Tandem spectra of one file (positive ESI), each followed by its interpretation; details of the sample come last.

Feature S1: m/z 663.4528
[57.0702, 13] C4H9+
[81.0698, 14] C6H9+
[95.0854, 13] C7H11+
[339.2887, 39]
[340.2922, 20]
[341.3041, 24]
[342.3077, 12]
[439.2022, 29] C26H32O4P+
[495.2648, 100] C30H40O4P+ (loss of C12H24)
[551.3280, 45] C34H48O4P+ (loss of C8H16)
Interpretation: Ion C42H64O4P+, likely [M+H]+ of C42H63O4P; structure open. (p = 0.96) The spectrum may be mixed. Retention 1275 s. CE 27.5.
Structure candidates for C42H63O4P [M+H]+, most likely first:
Tris(2,4-di-tert-butylphenyl)phosphate, CC(C)(C)c1ccc(OP(=O)(Oc2ccc(C(C)(C)C)cc2C(C)(C)C)Oc2ccc(C(C)(C)C)cc2C(C)(C)C)c(C(C)(C)C)c1: 30%
tris(3,5-ditert-butylphenyl) phosphate, CC(C)(C)c1cc(OP(=O)(Oc2cc(C(C)(C)C)cc(C(C)(C)C)c2)Oc2cc(C(C)(C)C)cc(C(C)(C)C)c2)cc(C(C)(C)C)c1: 11%
tris(2,5-ditert-butylphenyl) phosphate, CC(C)(C)c1ccc(C(C)(C)C)c(OP(=O)(Oc2cc(C(C)(C)C)ccc2C(C)(C)C)Oc2cc(C(C)(C)C)ccc2C(C)(C)C)c1: 5%
tris(3,4-ditert-butylphenyl) phosphate, CC(C)(C)c1ccc(OP(=O)(Oc2ccc(C(C)(C)C)c(C(C)(C)C)c2)Oc2ccc(C(C)(C)C)c(C(C)(C)C)c2)cc1C(C)(C)C: 4%
not listed: 50%

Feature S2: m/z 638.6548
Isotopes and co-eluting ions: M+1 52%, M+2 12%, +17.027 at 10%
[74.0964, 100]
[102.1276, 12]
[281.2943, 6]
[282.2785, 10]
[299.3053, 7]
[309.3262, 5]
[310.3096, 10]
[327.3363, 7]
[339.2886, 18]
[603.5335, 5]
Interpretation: Small ions: 102.1276 C6H16N+, 74.0964 C4H12N+. Ranked ion formulas (unconfirmed): C40H84N3O2+ (93% of fragment height). Retention 1276 s. CE 27.5.

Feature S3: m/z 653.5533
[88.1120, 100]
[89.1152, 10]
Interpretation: Ion formula C39H74NO6+; adduct and structure open. Likely class: Glycerolipids. What was isolated is the M+1 isotope of that ion. (p = 0.94) The spectrum may be mixed. Retention 1277 s. CE 27.5.

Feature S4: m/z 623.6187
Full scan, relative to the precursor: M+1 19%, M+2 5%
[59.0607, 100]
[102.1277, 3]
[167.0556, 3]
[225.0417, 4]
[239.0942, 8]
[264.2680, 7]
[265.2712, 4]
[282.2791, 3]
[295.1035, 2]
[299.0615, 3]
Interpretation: Small ions: 59.0607 C2H7N2+. Ranked ion formulas (unconfirmed): C38H79N4O2+ (73% of fragment height). Retention 1278 s. CE 27.5.

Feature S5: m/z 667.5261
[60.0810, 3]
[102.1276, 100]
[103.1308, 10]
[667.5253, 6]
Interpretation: Ion formula C41H72NaO5+; adduct and structure open. This ion alone may not settle the call. Some main peaks are unassigned, so the spectrum may be mixed. The spectrum may be mixed. Retention 1278 s. CE 27.5.

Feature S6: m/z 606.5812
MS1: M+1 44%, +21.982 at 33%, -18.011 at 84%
[248.2369, 2]
[250.2523, 11] C17H32N+
[262.2523, 100] C18H32N+
[280.2628, 15] C18H34NO+
[326.3402, 2]
Interpretation: Tentatively the lipid Cer 39:2;O2 (C39H75NO3, [M+H]+). (p = 0.64). Retention 1279 s. CE 27.5.

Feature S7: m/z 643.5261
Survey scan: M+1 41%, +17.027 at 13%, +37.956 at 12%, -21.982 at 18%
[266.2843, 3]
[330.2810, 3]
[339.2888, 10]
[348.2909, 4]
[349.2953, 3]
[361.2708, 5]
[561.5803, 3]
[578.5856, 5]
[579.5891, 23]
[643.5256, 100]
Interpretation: Ion formula C39H72NaO5+; adduct and structure open. This ion alone may not settle the call. Retention 1280 s. CE 27.5.

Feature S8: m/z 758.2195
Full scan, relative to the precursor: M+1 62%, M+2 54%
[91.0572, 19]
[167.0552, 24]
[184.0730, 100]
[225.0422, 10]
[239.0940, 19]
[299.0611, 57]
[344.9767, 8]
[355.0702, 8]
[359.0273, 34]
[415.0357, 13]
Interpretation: Likely siloxane background ion. (p = 0.95). Retention 1283 s. CE 27.5.

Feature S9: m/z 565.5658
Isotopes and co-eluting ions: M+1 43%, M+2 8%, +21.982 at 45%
[281.2943, 31] C18H37N2+
[282.2784, 100] C18H36NO+
[299.3050, 34] C18H39N2O+
[309.3255, 33] C20H41N2+
[310.3095, 99] C20H40NO+
[327.3362, 29] C20H43N2O+
[565.5637, 4] C36H73N2O2+ precursor
Interpretation: [M+H]+ of C36H72N2O2; probably N-[2-(hexadecanoylamino)ethyl]octadecanamide, CCCCCCCCCCCCCCCCCC(=O)NCCNC(=O)CCCCCCCCCCCCCCC or a near isomer. (p = 0.73). Retention 1284 s. CE 27.5.
Structure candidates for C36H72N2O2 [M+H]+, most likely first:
N-[2-(hexadecanoylamino)ethyl]octadecanamide, CCCCCCCCCCCCCCCCCC(=O)NCCNC(=O)CCCCCCCCCCCCCCC: 73%
not listed: 27%

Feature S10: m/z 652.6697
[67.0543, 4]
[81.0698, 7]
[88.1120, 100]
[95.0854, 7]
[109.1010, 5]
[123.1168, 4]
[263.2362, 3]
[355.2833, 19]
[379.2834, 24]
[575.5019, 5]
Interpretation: Small ions: 109.1010 C8H13+, 95.0854 C7H11+, 88.1120 C5H14N+, 81.0698 C6H9+. Ranked ion formulas (unconfirmed): C41H86N3O2+ (72% of fragment height). The spectrum may be mixed. Retention 1286 s. CE 27.5.

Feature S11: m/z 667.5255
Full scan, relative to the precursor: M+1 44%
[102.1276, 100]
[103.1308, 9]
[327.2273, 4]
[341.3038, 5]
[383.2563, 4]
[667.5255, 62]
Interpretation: Ion formula C41H72NaO5+; adduct and structure open. This ion alone may not settle the call. Some main peaks are unassigned, so the spectrum may be mixed. Retention 1288 s. CE 27.5.

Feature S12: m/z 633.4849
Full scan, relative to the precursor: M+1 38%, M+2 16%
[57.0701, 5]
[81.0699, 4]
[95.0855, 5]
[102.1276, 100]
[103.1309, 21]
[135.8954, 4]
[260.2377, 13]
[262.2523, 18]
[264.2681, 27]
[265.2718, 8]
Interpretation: Ion formula C37H70KO5+; adduct and structure open. This ion alone may not settle the call. Some main peaks are unassigned, so the spectrum may be mixed. Retention 1291 s. CE 27.5.

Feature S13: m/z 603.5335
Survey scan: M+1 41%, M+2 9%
[67.0544, 45] C5H7+
[69.0699, 55] C5H9+
[81.0698, 71] C6H9+
[83.0854, 68] C6H11+
[95.0854, 100] C7H11+
[97.1011, 53] C7H13+
[109.1011, 52] C8H13+
[121.1010, 44] C9H13+
[264.2680, 63]
[603.5334, 84] C39H71O4+ precursor
Interpretation: Ion formula probably C39H71O4+. Retention 1292 s. CE 27.5.

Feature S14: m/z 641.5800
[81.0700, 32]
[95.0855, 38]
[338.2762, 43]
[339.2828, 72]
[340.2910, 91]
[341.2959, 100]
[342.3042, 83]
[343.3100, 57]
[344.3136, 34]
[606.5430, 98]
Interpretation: Precursor loses H2O + NH3 to 606.5430. Small ions: 95.0855 C7H11+, 81.0700 C6H9+. Retention 1294 s. CE 27.5.

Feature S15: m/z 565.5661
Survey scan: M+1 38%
[281.2944, 28] C18H37N2+
[282.2784, 100] C18H36NO+
[299.3051, 33] C18H39N2O+
[309.3257, 31] C20H41N2+
[310.3096, 98] C20H40NO+
[327.3360, 30] C20H43N2O+
[565.5687, 3] C36H73N2O2+ precursor
Interpretation: [M+H]+ of C36H72N2O2; probably N-[2-(hexadecanoylamino)ethyl]octadecanamide, CCCCCCCCCCCCCCCCCC(=O)NCCNC(=O)CCCCCCCCCCCCCCC or a near isomer. Likely class: Fatty Acyls. (p = 0.73). Retention 1295 s. CE 27.5.
Structure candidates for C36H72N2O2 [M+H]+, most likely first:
N-[2-(hexadecanoylamino)ethyl]octadecanamide, CCCCCCCCCCCCCCCCCC(=O)NCCNC(=O)CCCCCCCCCCCCCCC: 73%
not listed: 27%

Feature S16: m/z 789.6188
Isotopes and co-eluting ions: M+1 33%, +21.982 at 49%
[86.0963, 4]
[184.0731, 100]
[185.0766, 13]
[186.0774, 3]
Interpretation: [M+H]+ of PC 36:1, C44H86NO8P. What was isolated is the M+1 isotope of that ion. (p = 0.92). Retention 1296 s. CE 27.5.

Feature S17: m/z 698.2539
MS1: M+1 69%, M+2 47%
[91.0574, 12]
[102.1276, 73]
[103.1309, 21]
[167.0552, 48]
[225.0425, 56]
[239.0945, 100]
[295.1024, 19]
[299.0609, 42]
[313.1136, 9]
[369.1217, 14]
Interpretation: Likely siloxane background ion. (p = 0.95). Retention 1297 s. CE 27.5.

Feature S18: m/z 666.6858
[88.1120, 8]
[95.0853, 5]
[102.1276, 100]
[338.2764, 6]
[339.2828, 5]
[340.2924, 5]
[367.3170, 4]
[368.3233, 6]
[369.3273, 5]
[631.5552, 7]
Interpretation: Small ions: 102.1276 C6H16N+, 88.1120 C5H14N+. Ranked ion formulas (unconfirmed): C42H88N3O2+ (62% of fragment height). The spectrum may be mixed. Retention 1298 s. CE 27.5.

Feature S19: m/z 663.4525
[57.0702, 16] C4H9+
[81.0698, 12] C6H9+
[95.0854, 16] C7H11+
[109.1011, 11] C8H13+
[203.1793, 15] C15H23+
[341.3044, 51]
[342.3078, 29]
[439.2020, 23] C26H32O4P+
[495.2650, 100] C30H40O4P+ (loss of C12H24)
[551.3278, 43] C34H48O4P+ (loss of C8H16)
Interpretation: Ion formula probably C42H64O4P+. (p = 0.80) The spectrum may be mixed. Retention 1299 s. CE 27.5.
Structure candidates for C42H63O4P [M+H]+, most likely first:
Tris(2,4-di-tert-butylphenyl)phosphate, CC(C)(C)c1ccc(OP(=O)(Oc2ccc(C(C)(C)C)cc2C(C)(C)C)Oc2ccc(C(C)(C)C)cc2C(C)(C)C)c(C(C)(C)C)c1: 23%
not listed: 77%

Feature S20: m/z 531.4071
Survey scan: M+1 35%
[57.0702, 23] C4H9+
[69.0701, 4] C5H9+
[71.0856, 26] C5H11+
[73.0284, 20] C3H5O2+
[83.0856, 4] C6H11+
[85.1011, 19] C6H13+
[97.1011, 8] C7H13+
[105.0004, 100] C3H5O2S+
[111.1168, 7] C8H15+
[123.0109, 11] C3H7O3S+
Interpretation: [M+H]+ of C30H58O5S; probably CCCCCCCCCCCCOC(=O)CCSCCC(=O)OCCCCCCC(O)CCCCC or a near isomer. Likely class: Carboxylic acids and derivatives. (p = 0.87). Retention 1301 s. CE 27.5.
Structure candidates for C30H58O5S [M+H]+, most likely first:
Didodecyl 3,3'-sulphinylbispropionate, CCCCCCCCCCCCOC(=O)CC[S+]([O-])CCC(=O)OCCCCCCCCCCCC: 30%
CCCCCCCCCCCCOC(=O)CCSCCC(=O)OCCCCCCC(O)CCCCC: 5%
CCCCCCCCCCCCOC(=O)CCSCC(O)C(=O)OCCCCCCCCCCCC: 4%
CC(C)CCCCCCCCCOC(=O)CC[S+]([O-])CCC(=O)OCCCCCCCCCC(C)C (in silico): 3%
CCCCCCCCCCCCOC(=O)CCSCCC(=O)OCCCCCCCCCCCCO (in silico): 3%
not listed: 55%

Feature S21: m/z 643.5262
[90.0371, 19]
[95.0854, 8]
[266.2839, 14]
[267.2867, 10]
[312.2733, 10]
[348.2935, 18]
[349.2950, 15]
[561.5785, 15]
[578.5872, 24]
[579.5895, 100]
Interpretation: Ion formula C39H72NaO5+; adduct and structure open. This ion alone may not settle the call. The spectrum may be mixed. Retention 1302 s. CE 27.5.

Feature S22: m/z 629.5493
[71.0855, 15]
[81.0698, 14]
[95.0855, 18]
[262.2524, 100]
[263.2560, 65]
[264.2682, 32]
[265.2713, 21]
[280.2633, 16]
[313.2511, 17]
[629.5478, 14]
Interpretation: Small ions: 95.0855 C7H11+, 81.0698 C6H9+, 71.0855 C5H11+. The spectrum may be mixed. Retention 1305 s. CE 27.5.

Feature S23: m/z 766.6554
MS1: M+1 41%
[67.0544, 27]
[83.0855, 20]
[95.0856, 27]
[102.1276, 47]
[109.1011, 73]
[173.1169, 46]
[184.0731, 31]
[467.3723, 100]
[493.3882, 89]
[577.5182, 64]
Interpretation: Small ions: 173.1169 C9H17O3+, 109.1011 C8H13+, 102.1276 C6H16N+, 95.0856 C7H11+, 83.0855 C6H11+, 67.0544 C5H7+. Retention 1305 s. CE 27.5.

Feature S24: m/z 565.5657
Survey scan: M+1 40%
[281.2946, 33] C18H37N2+
[282.2785, 100] C18H36NO+
[299.3051, 34] C18H39N2O+
[309.3257, 30] C20H41N2+
[310.3097, 97] C20H40NO+
[327.3362, 31] C20H43N2O+
[565.5689, 3] C36H73N2O2+ precursor
Interpretation: [M+H]+ of C36H72N2O2; probably N-[2-(hexadecanoylamino)ethyl]octadecanamide, CCCCCCCCCCCCCCCCCC(=O)NCCNC(=O)CCCCCCCCCCCCCCC or a near isomer. Likely class: Fatty Acyls. (p = 0.73). Retention 1306 s. CE 27.5.
Structure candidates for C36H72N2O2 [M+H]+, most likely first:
N-[2-(hexadecanoylamino)ethyl]octadecanamide, CCCCCCCCCCCCCCCCCC(=O)NCCNC(=O)CCCCCCCCCCCCCCC: 73%
not listed: 27%

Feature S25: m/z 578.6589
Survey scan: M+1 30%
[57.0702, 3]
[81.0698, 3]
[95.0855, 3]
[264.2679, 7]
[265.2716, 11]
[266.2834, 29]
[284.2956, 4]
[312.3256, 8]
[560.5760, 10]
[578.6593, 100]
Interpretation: Ion formula probably C40H84N+. This spectrum alone may not be enough to confirm it. Retention 1306 s. CE 27.5.

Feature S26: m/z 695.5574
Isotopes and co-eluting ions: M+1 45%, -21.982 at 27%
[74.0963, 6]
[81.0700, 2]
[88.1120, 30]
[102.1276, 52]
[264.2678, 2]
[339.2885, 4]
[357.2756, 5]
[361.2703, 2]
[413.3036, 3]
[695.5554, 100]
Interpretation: Ion formula C43H76NaO5+; adduct and structure open. This ion alone may not settle the call. Retention 1308 s. CE 27.5.

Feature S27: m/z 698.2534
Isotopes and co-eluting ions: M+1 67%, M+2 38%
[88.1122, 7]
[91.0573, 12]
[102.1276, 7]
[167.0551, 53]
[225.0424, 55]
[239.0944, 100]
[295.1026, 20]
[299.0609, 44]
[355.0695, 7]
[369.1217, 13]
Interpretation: Likely siloxane background ion. (p = 0.95). Retention 1309 s. CE 27.5.

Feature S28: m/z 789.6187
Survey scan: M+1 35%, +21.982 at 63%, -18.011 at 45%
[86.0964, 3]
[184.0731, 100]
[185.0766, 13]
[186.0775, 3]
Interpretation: [M+H]+ of PC 36:1, C44H86NO8P. What was isolated is the M+1 isotope of that ion. (p = 0.92). Retention 1309 s. CE 27.5.

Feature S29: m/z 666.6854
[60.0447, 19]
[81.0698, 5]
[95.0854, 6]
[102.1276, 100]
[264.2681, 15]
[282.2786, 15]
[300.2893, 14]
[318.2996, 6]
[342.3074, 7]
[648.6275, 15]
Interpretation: Small ions: 102.1276 C6H16N+, 95.0854 C7H11+, 60.0447 C2H6NO+. Ranked ion formulas (unconfirmed): C42H88N3O2+ (75% of fragment height). The spectrum may be mixed. Retention 1309 s. CE 27.5.

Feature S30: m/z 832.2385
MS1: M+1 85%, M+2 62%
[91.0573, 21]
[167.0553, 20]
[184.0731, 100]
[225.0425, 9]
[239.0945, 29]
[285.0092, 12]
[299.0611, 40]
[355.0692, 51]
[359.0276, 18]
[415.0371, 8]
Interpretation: Likely siloxane background ion. (p = 0.95). Retention 1310 s. CE 27.5.

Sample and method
Acquired on: Thermo Q Exactive Orbitrap
Study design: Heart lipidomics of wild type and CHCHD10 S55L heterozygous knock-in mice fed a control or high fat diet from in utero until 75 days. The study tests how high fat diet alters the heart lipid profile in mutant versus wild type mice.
Run type: pooled QC
Method: positive mode
Sample: genotype: WT; chromatography: Reversed phase; Imtakt Cadenza CD-C18 (150 x 2.1mm, 3um); sample source: Heart
Project: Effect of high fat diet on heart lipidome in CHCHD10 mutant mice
